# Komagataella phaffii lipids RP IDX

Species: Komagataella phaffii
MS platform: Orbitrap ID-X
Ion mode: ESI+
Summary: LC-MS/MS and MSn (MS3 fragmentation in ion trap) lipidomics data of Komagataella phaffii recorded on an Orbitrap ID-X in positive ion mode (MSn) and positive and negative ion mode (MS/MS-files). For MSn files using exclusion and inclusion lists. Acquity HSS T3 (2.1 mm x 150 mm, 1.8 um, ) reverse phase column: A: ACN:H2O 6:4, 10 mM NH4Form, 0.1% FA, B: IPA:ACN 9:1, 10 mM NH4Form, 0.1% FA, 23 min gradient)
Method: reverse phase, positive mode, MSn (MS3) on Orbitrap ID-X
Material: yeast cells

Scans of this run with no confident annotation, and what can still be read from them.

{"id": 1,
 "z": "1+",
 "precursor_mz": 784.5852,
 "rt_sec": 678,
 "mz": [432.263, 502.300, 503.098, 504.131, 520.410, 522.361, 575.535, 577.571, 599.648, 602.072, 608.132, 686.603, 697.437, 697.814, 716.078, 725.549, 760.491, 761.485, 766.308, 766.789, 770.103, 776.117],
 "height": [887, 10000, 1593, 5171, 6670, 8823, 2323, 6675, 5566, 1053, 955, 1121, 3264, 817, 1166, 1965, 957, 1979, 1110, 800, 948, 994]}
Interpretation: Ion formula probably C44H83NO8P+. Some main peaks are unassigned, so the spectrum may be mixed.

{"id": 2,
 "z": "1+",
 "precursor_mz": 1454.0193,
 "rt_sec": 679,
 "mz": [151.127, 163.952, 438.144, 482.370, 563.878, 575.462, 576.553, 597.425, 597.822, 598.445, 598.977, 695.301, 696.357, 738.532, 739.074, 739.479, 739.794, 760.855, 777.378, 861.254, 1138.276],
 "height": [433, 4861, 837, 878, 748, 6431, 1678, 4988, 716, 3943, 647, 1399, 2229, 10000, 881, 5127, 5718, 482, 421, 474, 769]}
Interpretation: Ion formula probably C78H148N2NaO16P2+. This ion alone may not settle the call. Some main peaks are unassigned, so the spectrum may be mixed.

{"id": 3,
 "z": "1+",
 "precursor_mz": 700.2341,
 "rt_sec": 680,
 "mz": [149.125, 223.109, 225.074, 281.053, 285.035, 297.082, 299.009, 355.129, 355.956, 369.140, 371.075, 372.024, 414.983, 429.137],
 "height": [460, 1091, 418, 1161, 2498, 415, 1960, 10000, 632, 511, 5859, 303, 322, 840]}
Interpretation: Likely siloxane background ion. A better scan would help confirm this. Confidence 0.93.

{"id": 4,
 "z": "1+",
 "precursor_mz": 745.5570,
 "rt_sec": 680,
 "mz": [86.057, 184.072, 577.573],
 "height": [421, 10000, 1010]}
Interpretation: [M+H]+ of C41H78NO8P; a weak lead is CCCCCCC=CCCCCCCCC(=O)OCC(COP(=O)(O)OCCN(C)C)OC(=O)CCCCCCCCC=CCCCCCCC or something close to it. Likely class: Glycerophospholipids. What was isolated is the M+1 isotope of that ion. Confidence 0.52.

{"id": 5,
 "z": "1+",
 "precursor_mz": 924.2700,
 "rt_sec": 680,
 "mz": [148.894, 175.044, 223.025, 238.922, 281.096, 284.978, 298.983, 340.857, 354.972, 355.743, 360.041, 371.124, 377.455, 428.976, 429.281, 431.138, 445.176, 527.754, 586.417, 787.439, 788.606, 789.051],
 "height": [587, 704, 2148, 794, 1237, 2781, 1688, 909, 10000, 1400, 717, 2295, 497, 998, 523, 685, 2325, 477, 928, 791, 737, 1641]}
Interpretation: Likely siloxane background ion. A better scan would help confirm this. Confidence 0.93.

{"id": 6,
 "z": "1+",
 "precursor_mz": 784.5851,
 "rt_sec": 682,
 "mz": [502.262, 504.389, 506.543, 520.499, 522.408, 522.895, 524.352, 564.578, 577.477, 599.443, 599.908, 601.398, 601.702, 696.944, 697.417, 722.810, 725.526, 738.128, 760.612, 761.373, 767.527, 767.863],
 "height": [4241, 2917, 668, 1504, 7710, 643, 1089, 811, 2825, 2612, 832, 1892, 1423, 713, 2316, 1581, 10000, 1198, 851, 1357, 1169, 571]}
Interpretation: Ion formula probably C44H83NO8P+. Some main peaks are unassigned, so the spectrum may be mixed.

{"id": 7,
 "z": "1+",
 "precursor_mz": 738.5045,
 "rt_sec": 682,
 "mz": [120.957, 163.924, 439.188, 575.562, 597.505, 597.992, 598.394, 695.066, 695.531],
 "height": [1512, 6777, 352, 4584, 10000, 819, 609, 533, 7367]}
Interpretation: The ion is C39H74NNaO8P+. A better scan would help confirm this.

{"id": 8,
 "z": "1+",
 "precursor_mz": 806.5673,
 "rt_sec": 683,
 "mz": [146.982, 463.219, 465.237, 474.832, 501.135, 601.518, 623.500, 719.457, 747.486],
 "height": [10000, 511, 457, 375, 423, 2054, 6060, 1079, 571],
 "ion": ["C2H5NaO4P+", "", "C23H39NaO6P+", "", "", "C39H69O4+", "", "", ""]}
Interpretation: Ion formula probably C44H82NNaO8P+. A better scan would help confirm this. Confidence 0.71.

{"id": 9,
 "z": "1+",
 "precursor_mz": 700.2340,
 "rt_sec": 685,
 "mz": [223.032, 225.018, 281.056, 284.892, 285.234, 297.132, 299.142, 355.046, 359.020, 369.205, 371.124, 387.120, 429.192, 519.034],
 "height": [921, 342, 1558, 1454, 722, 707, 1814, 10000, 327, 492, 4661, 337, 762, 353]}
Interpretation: Likely siloxane background ion. A better scan would help confirm this. Confidence 0.93.

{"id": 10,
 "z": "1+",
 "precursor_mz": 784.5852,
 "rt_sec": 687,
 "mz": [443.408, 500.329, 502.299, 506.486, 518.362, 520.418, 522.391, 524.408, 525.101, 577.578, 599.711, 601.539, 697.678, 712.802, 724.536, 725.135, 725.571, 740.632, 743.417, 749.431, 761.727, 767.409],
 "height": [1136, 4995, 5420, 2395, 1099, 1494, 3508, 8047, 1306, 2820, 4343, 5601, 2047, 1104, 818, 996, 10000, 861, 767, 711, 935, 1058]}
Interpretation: Tentatively the lipid PC 36:3 (C44H82NO8P, [M+H]+).

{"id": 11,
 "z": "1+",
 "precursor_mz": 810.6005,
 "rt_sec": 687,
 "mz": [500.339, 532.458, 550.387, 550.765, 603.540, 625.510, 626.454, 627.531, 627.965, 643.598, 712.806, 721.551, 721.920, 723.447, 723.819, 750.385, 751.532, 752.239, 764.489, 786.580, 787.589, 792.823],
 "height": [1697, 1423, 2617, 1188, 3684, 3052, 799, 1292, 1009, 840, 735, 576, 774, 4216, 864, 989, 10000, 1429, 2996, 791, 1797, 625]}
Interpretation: Ion formula probably C46H85NO8P+.

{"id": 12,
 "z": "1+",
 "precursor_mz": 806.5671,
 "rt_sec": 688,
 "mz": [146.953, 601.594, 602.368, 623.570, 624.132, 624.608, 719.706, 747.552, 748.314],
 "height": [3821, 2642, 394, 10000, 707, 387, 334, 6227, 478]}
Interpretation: Ion formula probably C46H81NO8P+. A better scan would help confirm this.

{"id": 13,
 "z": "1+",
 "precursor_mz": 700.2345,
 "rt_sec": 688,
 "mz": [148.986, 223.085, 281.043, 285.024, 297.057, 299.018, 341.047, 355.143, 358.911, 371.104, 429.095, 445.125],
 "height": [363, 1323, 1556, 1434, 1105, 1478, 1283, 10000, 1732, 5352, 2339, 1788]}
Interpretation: Likely siloxane background ion. A better scan would help confirm this. Confidence 0.93.

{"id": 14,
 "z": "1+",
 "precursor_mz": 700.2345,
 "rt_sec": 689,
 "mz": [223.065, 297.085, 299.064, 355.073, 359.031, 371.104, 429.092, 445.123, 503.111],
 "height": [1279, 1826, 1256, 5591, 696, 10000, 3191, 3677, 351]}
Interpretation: Likely siloxane background ion. Confidence 0.95.

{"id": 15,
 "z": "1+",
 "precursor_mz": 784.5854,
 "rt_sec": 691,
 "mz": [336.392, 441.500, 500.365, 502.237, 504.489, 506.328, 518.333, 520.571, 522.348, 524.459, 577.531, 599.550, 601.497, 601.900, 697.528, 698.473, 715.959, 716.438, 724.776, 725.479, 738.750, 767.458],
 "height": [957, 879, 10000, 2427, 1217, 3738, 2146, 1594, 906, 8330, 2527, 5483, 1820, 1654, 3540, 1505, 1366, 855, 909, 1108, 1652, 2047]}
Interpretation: Ion formula probably C44H83NO8P+.
